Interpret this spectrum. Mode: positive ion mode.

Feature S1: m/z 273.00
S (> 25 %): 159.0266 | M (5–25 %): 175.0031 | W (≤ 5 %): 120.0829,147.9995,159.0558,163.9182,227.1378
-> Not annotated. Retention 181 s.

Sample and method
Species: Mus musculus
Instrument: ABI Sciex 5600 TripleTOF
Preparation in this study: Serum extracted with 4 volumes cold methanol with deuterated internal standards, dried, redissolved in 10% acetonitrile; reversed-phase UPLC BEH C18, ABI Sciex 5600 TripleTOF.
Treatment: none (chow diet)
Genotype: Ahr heterozygous (Ahr+/-)
Material: serum
This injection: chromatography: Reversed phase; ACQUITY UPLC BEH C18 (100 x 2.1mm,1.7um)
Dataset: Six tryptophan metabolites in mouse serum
